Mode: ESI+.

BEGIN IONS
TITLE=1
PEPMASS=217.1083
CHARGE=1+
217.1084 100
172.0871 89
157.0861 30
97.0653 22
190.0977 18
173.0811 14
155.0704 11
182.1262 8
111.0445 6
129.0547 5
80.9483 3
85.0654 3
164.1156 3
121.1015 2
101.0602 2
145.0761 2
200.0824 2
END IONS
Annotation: Ion formula C10H17O5+; adduct and structure open. This scan alone may not settle the call. Elutes at 5.6 min.

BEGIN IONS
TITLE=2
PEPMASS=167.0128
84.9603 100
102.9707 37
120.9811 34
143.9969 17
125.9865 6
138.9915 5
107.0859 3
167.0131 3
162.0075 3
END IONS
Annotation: Reads as inorganic or metal-containing ion. Elutes at 6.4 min.

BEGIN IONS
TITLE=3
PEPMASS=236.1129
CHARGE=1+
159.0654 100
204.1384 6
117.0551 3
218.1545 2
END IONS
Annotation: Likely triacetin, CC(=O)OCC(COC(C)=O)OC(C)=O (C9H14O6, [M+NH4]+). Elutes at 3.1 min.
Structure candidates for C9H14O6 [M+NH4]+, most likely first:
triacetin, CC(=O)OCC(COC(C)=O)OC(C)=O (0.80)
1,1-diacetyloxypropan-2-yl acetate, CC(=O)OC(C)C(OC(C)=O)OC(C)=O (0.04)
other (0.16)

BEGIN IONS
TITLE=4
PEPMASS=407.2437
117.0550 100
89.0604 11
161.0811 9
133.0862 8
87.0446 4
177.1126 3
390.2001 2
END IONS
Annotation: Ranked ion formulas (unconfirmed): C23H35O6+, score 0.61. The first would be C23H34O6 as [M+H]+. Under C23H35O6+: main product ions: 161.0811 C7H13O4+, 117.0550 C5H9O3+. Elutes at 6.3 min.

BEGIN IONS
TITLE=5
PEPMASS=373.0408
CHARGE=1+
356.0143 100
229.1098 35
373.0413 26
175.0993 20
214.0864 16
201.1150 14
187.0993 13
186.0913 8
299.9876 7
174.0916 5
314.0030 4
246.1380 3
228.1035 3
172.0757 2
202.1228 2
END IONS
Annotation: Precursor loses NH3 to 356.0143. Ranked ion formulas (unconfirmed): C14H14N4NaO3S2+, score 0.09. Elutes at 6.3 min.

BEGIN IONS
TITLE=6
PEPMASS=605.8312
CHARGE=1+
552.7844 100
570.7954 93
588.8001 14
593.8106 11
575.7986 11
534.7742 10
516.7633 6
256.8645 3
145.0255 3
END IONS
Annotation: Reads as inorganic or metal-containing ion. Elutes at 0.8 min.

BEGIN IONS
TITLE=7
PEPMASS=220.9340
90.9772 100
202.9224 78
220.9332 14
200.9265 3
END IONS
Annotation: Reads as inorganic or metal-containing ion. Elutes at 0.6 min.

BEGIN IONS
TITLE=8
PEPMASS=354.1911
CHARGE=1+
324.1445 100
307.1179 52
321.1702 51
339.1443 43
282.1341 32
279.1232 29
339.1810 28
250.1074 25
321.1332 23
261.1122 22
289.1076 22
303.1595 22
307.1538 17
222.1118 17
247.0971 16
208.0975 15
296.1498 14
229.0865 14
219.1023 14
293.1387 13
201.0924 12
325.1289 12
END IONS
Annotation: Best ion formula, uncertain: C18H28NO6+. Elutes at 6.3 min.

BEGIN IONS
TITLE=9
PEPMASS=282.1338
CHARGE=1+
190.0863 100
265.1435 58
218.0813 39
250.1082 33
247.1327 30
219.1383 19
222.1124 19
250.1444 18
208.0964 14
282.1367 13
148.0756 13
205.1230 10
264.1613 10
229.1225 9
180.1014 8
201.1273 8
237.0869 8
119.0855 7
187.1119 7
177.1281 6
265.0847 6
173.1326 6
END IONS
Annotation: Precursor loses CH4O to 250.1082, C2H4O2 to 222.1124. Main product ions: 250.1082 C13H16NO4+, 218.0813 C12H12NO3+, 190.0863 C11H12NO2+. Likely formula C14H19NO5 ([M+H]+, ion C14H20NO5+). Elutes at 6.5 min.

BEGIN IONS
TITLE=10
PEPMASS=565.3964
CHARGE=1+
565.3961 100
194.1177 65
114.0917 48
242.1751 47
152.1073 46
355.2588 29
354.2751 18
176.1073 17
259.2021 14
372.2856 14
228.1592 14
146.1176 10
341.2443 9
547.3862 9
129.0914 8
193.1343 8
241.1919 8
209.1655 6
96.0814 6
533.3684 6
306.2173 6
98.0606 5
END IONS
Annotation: Precursor loses H2O to 547.3862. Fragment formulas: 194.1177 C11H16NO2+, 114.0917 C6H12NO+. Best ion formula, uncertain: C30H53N4O6+. Elutes at 5.8 min.

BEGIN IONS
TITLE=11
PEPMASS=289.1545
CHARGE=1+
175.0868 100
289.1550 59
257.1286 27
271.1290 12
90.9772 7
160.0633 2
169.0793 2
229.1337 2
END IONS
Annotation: Precursor loses CH4O to 257.1286. Tentatively COC(=O)c1ccc(C)cc1C1=NC(C)(C(C)C)C(=O)N1 or a related isomer (C16H20N2O3, [M+H]+). This scan alone may not settle the call. Elutes at 4.6 min.
Structure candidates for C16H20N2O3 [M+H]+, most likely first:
COC(=O)c1ccc(C)cc1C1=NC(C)(C(C)C)C(=O)N1 (0.45)
Rollipyrrole, C=CC1=C(C)C(=O)NC1(C=C1NC(=O)C(CC)=C1C)OC (0.06)
Imazamethabenz methyl (meta), COC(=O)c1cc(C)ccc1C1=NC(C)(C(C)C)C(=O)N1 (0.05)
COc1ncnc2c1CCC1C(C)C(=O)C(=CO)CC21C (0.03)
other (0.41)

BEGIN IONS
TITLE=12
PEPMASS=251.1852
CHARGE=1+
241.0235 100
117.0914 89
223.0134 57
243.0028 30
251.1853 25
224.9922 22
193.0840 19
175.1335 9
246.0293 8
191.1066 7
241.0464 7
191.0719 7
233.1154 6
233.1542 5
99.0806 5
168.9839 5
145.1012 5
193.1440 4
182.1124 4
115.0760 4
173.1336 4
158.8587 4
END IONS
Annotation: Peaks explained: 175.1335 C9H19O3+, 117.0914 C6H13O2+, 99.0806 C6H11O+. Likely formula C12H26O5 ([M+H]+, ion C12H27O5+). Much of the strong signal is not assigned to this ion. Elutes at 4.7 min.

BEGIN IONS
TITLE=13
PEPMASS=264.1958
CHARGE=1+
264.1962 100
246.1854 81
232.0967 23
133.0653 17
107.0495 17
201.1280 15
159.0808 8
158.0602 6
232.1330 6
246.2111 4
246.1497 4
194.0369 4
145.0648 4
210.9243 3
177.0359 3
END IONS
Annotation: Precursor loses H2O to 246.1854. Fragments: 246.1854 C16H24NO+, 201.1280 C14H17O+, 133.0653 C9H9O+, 107.0495 C7H7O+. Likely Desvenlafaxine, CN(C)CC(c1ccc(O)cc1)C1(O)CCCCC1 (C16H25NO2, [M+H]+). Class: Organooxygen compounds. Elutes at 4.1 min.
Structure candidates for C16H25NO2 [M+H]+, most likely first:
Desvenlafaxine, CN(C)CC(c1ccc(O)cc1)C1(O)CCCCC1 (0.72)
other (0.28)

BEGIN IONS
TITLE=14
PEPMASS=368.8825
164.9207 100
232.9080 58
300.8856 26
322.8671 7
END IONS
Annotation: Reads as inorganic or metal-containing ion. Elutes at 0.6 min.

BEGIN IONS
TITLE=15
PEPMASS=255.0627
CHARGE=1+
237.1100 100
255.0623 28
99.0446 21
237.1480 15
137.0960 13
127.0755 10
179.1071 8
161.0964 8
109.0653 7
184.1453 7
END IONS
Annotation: Ion formula C10H16KO5+; adduct and structure open. This ion alone may not settle the call. Elutes at 4.5 min.

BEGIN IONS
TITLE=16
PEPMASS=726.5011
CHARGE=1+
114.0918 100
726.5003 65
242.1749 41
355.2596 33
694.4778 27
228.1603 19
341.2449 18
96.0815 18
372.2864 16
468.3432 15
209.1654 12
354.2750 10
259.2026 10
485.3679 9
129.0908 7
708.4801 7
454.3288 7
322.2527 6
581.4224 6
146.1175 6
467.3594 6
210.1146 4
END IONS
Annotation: Precursor loses CH4O to 694.4778. Fragments: 694.4778 C36H64N5O8+, 355.2596 C19H35N2O4+, 341.2449 C18H33N2O4+, 242.1749 C13H24NO3+, 228.1603 C12H22NO3+, 114.0918 C6H12NO+. Best ion formula, uncertain: C37H68N5O9+. Elutes at 6.5 min.

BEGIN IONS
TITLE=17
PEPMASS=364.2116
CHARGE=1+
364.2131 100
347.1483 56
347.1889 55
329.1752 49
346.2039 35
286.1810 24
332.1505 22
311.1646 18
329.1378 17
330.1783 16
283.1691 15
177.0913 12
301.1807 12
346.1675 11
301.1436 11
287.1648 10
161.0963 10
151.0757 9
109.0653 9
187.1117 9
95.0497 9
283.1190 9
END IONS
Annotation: Precursor loses H2O + NH3 to 329.1752. Fragment formulas: 329.1752 C20H25O4+, 311.1646 C20H23O3+, 286.1810 C18H24NO2+, 283.1691 C19H23O2+. Best ion formula, uncertain: C20H30NO5+. Elutes at 6.5 min.

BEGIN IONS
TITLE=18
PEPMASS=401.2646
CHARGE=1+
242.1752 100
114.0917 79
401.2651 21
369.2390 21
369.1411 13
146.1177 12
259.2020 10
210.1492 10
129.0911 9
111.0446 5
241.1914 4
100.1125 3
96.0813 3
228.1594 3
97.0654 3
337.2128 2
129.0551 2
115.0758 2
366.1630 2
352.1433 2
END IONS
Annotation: Precursor loses CH4O to 369.2390. Fragment formulas: 369.2390 C19H33N2O5+, 242.1752 C13H24NO3+, 114.0917 C6H12NO+. Tentatively COC(=O)CCCCCNC(=O)CCCCC(=O)NCCCCCC(=O)OC or a related isomer (C20H36N2O6, [M+H]+). Class: Fatty Acyls. Elutes at 6.3 min.

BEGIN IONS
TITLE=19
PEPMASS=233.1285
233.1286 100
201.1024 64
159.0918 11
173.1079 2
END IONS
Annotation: Precursor loses CH4O to 201.1024. Assigned ions: 201.1024 C12H13N2O+, 159.0918 C10H11N2+. Likely formula C13H16N2O2 ([M+H]+, ion C13H17N2O2+). Elutes at 4.6 min.

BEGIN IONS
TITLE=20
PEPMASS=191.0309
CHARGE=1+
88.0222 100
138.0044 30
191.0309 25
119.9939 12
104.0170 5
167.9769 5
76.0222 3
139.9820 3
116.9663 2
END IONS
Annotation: Likely formula C6H10N2OS2 ([M+H]+, ion C6H11N2OS2+). Elutes at 2.8 min.
Structure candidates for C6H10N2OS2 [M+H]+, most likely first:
N#CCCSC(=S)NCCO (in silico) (0.05)
CN(C)C(=S)S(=O)CCC#N (in silico) (0.05)
other (0.90)

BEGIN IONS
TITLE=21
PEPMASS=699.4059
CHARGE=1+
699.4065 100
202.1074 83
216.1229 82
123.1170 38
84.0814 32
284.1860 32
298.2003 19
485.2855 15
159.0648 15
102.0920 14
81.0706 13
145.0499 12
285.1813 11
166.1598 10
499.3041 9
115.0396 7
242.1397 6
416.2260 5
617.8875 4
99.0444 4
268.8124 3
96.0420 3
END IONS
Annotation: Small ions: 123.1170 C9H15+, 102.0920 C5H12NO+, 84.0814 C5H10N+. Often a marker: 84.0814 (lysine or pipecolate immonium); isomers are possible. Elutes at 4.5 min.

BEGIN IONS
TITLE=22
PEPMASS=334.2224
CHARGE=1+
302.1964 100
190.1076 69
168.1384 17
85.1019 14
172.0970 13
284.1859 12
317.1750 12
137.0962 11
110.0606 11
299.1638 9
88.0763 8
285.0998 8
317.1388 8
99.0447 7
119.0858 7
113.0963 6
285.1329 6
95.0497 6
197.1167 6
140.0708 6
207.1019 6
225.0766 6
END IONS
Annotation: Precursor loses CH4O to 302.1964. Peaks explained: 302.1964 C15H28NO5+, 190.1076 C8H16NO4+. Best ion formula, uncertain: C16H32NO6+. Elutes at 6.5 min.

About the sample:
Source given for the study: environmental samples
Instrument: Q Exactive
Preparation in this study: Solid-phase extraction (PPL) of seawater DOM; 2D-LC with first-dimension fractionation, then reversed-phase LC-MS/MS on Q Exactive, acidic and basic conditions.
Sample metadata: setting: surface seawater, pier; material: seawater dissolved organic matter; method: acidic mobile phase
Title: 2D-DOM I
